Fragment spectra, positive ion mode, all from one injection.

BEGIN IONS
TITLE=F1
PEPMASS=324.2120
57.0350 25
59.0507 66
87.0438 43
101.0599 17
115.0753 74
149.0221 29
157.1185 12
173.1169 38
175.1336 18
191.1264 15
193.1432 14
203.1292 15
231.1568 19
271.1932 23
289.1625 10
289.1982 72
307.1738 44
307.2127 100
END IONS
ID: By mass alone: 115.0753 C6H11O2+, 101.0599 C5H9O2+, 87.0438 C4H7O2+. No confident formula. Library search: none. tR 548 s.

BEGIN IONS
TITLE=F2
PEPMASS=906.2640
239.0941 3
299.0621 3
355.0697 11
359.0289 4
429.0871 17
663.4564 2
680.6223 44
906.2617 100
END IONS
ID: Reads as siloxane background ion. This scan alone may not settle the call. Confidence 0.93. tR 560 s.

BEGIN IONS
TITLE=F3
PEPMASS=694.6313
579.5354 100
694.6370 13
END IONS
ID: Tentative composition C43H84NO5+. Confidence 0.70. tR 563 s.
Peak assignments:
694.6370 C43H84NO5+ precursor
579.5354 C37H71O4+ loss of C6H13NO

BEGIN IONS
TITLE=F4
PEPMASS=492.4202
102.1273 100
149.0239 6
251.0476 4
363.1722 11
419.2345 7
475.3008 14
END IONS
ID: By mass alone: 102.1273 C6H16N+. Formula candidates: C34H54NO+ (score 0.46, explains 41%). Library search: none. tR 492 s.

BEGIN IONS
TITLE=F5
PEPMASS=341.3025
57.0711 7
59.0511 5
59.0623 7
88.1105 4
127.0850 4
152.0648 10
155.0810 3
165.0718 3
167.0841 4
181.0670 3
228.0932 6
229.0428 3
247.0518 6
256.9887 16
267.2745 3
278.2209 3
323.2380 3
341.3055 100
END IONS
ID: No confident formula. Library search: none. tR 529 s.

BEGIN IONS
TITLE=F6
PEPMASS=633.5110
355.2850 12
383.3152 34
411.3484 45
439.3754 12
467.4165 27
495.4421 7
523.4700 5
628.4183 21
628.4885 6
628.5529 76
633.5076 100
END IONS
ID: Tentative composition C37H70NaO6+. This scan alone may not settle the call. tR 496 s.

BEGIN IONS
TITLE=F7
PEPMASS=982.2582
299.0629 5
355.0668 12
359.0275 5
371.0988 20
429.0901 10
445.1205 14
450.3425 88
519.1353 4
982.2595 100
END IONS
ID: Reads as siloxane background ion. This scan alone may not settle the call. Confidence 0.93. tR 498 s.

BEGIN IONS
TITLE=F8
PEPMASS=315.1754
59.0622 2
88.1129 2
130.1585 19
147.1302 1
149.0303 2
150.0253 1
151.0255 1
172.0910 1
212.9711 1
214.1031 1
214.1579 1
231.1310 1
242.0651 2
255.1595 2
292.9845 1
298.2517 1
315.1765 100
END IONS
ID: By mass alone: 88.1129 C5H14N+. No confident formula. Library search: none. tR 487 s.

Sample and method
Source: Mus musculus
Sample: method: QTOF positive mode; run type: standard; material: lipid standards
Title: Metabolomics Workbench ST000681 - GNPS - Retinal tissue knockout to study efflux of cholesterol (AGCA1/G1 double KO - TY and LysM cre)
